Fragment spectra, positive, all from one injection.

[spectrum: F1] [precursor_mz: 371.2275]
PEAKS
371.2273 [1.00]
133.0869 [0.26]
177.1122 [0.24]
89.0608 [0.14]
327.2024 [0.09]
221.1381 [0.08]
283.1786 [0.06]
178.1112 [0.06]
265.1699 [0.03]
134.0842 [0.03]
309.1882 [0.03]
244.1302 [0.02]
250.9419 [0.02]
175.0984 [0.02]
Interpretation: Ion formula C16H35O9+; adduct and structure open. A better scan would help confirm this. Estimated probability 0.92. Elutes at 2.6 min.
Assigned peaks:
  89.0608 = C4H9O2+
  133.0869 = C6H13O3+
  177.1122 = C8H17O4+ loss of C8H18O5
  221.1381 = C10H21O5+ loss of C6H14O4
  327.2024 = C14H31O8+ loss of C2H4O
  371.2273 = C16H35O9+ precursor

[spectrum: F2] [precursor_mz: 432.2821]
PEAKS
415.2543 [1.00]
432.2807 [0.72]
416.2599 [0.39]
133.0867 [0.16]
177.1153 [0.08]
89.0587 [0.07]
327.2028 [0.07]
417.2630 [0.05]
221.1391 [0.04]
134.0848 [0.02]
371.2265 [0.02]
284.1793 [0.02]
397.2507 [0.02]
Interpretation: [M+NH4]+ of C18H38O10, probably Nonaethylene glycol, OCCOCCOCCOCCOCCOCCOCCOCCOCCO. Likely class: Organooxygen compounds. Estimated probability 0.86. Elutes at 2.7 min.
Assigned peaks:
  89.0587 = C4H9O2+
  133.0867 = C6H13O3+
  327.2028 = C14H31O8+ loss of C4H11NO2
  415.2543 = C18H39O10+ loss of NH3
  432.2807 = C18H42NO10+ precursor
Chance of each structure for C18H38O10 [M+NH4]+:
  0.86 Nonaethylene glycol, OCCOCCOCCOCCOCCOCCOCCOCCOCCO
  0.14 not listed

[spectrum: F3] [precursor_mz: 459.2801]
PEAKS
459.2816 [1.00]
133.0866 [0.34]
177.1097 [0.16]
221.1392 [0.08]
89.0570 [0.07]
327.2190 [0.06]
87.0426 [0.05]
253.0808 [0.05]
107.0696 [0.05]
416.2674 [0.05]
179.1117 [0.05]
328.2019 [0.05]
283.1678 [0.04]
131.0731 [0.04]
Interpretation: [M+H]+ of C20H42O11, probably decaethylene glycol, OCCOCCOCCOCCOCCOCCOCCOCCOCCOCCO. Elutes at 2.8 min.

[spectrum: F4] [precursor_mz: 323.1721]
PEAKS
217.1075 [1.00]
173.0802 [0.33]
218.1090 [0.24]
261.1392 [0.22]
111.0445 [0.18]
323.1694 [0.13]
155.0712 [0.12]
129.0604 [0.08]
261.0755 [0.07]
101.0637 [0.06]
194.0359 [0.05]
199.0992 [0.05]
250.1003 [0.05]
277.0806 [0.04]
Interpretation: [M+H]+ of C14H26O8, probably bis[2-(2-hydroxyethoxy)ethyl] hexanedioate, O=C(CCCCC(=O)OCCOCCO)OCCOCCO. Likely class: Fatty Acyls. Estimated probability 0.70. Elutes at 2.8 min.
Assigned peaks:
  111.0445 = C6H7O2+
  155.0712 = C8H11O3+ loss of C6H16O5
  173.0802 = C8H13O4+ loss of C6H14O4
  217.1075 = C10H17O5+ loss of C4H10O3
  323.1694 = C14H27O8+ precursor
Chance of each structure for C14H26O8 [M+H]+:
  0.70 bis[2-(2-hydroxyethoxy)ethyl] hexanedioate, O=C(CCCCC(=O)OCCOCCO)OCCOCCO
  0.30 not listed

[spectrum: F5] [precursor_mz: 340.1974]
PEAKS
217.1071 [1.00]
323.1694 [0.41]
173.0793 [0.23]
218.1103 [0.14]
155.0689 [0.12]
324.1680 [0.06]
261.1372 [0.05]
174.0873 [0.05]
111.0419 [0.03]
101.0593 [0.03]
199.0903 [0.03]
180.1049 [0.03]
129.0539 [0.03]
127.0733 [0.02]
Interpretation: No confident match or formula. Elutes at 2.9 min.

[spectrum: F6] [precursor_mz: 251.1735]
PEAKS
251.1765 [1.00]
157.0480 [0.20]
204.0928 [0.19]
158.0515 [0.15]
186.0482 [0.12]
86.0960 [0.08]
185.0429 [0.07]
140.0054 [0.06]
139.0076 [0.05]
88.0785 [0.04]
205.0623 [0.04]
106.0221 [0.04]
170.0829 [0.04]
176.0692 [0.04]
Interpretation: Ion formula probably C14H23N2O2+. A better scan would help confirm this. Elutes at 2.9 min.

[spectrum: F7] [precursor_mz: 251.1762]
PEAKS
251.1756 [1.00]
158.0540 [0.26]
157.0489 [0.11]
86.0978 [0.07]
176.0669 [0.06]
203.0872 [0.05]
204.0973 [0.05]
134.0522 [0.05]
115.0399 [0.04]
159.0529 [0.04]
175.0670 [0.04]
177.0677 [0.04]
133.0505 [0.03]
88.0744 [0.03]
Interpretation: Ion formula probably C14H23N2O2+. A better scan would help confirm this. Elutes at 2.9 min.

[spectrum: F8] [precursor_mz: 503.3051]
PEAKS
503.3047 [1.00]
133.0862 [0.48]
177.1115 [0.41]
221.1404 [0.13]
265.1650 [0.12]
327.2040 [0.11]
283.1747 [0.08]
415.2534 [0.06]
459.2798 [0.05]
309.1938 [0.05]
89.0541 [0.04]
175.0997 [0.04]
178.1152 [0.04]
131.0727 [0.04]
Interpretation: [M+H]+ of C22H46O12, probably undecaethylene glycol, OCCOCCOCCOCCOCCOCCOCCOCCOCCOCCOCCO. Estimated probability 0.76. Elutes at 2.9 min.
Assigned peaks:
  133.0862 = C6H13O3+
  177.1115 = C8H17O4+
  265.1650 = C12H25O6+
  283.1747 = C12H27O7+
  327.2040 = C14H31O8+ loss of C8H16O4
  415.2534 = C18H39O10+ loss of C4H8O2
  459.2798 = C20H43O11+ loss of C2H4O
  503.3047 = C22H47O12+ precursor
Chance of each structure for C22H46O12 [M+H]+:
  0.76 undecaethylene glycol, OCCOCCOCCOCCOCCOCCOCCOCCOCCOCCOCCO
  0.24 not listed

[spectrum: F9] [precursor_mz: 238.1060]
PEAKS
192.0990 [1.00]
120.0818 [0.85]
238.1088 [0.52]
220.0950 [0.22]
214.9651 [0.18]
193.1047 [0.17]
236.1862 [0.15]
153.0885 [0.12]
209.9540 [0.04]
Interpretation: Ion formula C12H16NO4+; adduct and structure open. A better scan would help confirm this. Elutes at 3.0 min.

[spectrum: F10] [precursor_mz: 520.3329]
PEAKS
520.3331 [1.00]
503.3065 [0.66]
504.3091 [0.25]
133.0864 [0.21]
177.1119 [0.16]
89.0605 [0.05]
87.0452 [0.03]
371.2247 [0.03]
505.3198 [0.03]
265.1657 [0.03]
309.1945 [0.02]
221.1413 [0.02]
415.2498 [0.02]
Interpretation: [M+NH4]+ of C22H46O12, probably undecaethylene glycol, OCCOCCOCCOCCOCCOCCOCCOCCOCCOCCOCCO. Likely class: Organooxygen compounds. Estimated probability 0.85. Elutes at 3.0 min.
Assigned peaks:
  87.0452 = C4H7O2+
  89.0605 = C4H9O2+
  133.0864 = C6H13O3+
  177.1119 = C8H17O4+
  503.3065 = C22H47O12+ loss of NH3
  520.3331 = C22H50NO12+ precursor
Chance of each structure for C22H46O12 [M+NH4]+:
  0.85 undecaethylene glycol, OCCOCCOCCOCCOCCOCCOCCOCCOCCOCCOCCO
  0.15 not listed

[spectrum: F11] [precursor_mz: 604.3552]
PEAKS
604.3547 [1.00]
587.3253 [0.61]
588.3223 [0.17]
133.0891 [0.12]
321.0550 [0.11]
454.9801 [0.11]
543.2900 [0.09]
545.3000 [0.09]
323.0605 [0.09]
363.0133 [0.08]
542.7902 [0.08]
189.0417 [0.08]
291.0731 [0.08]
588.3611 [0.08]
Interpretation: Ion formula C26H54NO14+; adduct and structure open. A better scan would help confirm this. Estimated probability 0.93. Elutes at 3.0 min.
Assigned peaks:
  189.0417 = C10H7NO3+•
  291.0731 = C11H15O9+
  323.0605 = C11H15O11+
  587.3253 = C26H51O14+ loss of NH3
  588.3223 = C25H50NO14+ loss of CH4
  604.3547 = C26H54NO14+ precursor

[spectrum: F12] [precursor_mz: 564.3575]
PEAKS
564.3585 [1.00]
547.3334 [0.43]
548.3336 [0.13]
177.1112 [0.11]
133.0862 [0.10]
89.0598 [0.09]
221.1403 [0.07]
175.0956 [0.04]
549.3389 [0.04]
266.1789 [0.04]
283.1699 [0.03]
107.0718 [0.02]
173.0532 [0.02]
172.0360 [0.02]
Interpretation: [M+NH4]+ of C24H50O13, probably dodecaethylene glycol, OCCOCCOCCOCCOCCOCCOCCOCCOCCOCCOCCOCCO. Likely class: Organooxygen compounds. Estimated probability 0.80. Elutes at 3.0 min.
Assigned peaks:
  89.0598 = C4H9O2+
  133.0862 = C6H13O3+
  175.0956 = C8H15O4+
  177.1112 = C8H17O4+
  221.1403 = C10H21O5+
  283.1699 = C19H23O2+
  547.3334 = C24H51O13+ loss of NH3
  564.3585 = C24H54NO13+ precursor
Chance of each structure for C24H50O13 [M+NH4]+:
  0.80 dodecaethylene glycol, OCCOCCOCCOCCOCCOCCOCCOCCOCCOCCOCCOCCO
  0.20 not listed

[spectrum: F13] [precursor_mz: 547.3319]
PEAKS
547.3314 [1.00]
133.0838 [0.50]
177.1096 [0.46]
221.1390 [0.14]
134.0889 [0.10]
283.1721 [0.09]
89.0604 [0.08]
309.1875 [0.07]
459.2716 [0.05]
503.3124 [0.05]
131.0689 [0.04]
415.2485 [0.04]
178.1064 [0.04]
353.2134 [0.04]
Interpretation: Ion formula C24H51O13+; adduct and structure open. A better scan would help confirm this. Elutes at 3.0 min.

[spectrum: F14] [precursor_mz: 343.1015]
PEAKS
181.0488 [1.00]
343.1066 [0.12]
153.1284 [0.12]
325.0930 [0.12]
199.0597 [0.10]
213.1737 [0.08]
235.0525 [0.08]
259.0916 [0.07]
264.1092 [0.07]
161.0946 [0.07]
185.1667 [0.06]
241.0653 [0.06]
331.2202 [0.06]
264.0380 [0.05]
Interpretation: Ion formula C15H19O9+; adduct and structure open. A better scan would help confirm this. Estimated probability 0.95. Elutes at 3.1 min.
Assigned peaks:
  181.0488 = C9H9O4+ loss of C6H10O5
  199.0597 = C9H11O5+ loss of C6H8O4
  325.0930 = C15H17O8+ loss of H2O
Chance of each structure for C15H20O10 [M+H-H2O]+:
  0.27 COc1cc(C(=O)OCC2OC(O)C(O)C(O)C2O)cc(OC)c1O
  0.06 Benzoic acid + 1O, 2MeO, O-Hex, COc1cc(C(=O)OC2OC(CO)C(O)C(O)C2O)cc(OC)c1O
  0.67 not listed

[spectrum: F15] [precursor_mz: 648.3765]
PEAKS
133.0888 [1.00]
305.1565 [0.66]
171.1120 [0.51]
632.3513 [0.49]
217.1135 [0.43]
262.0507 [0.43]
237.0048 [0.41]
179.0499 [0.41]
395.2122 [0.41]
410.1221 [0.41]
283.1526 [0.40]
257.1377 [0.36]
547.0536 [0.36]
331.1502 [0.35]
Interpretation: Ion formula probably C28H58NO15+. A better scan would help confirm this. Estimated probability 0.85. Elutes at 3.1 min.
Assigned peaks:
  179.0499 = C13H7O+
  257.1377 = C13H21O5+
  283.1526 = C15H23O5+
  331.1502 = C26H19+
  632.3513 = C27H54NO15+ loss of CH4

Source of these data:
Source: Homo sapiens
Mass spectrometer: maXis
Preparation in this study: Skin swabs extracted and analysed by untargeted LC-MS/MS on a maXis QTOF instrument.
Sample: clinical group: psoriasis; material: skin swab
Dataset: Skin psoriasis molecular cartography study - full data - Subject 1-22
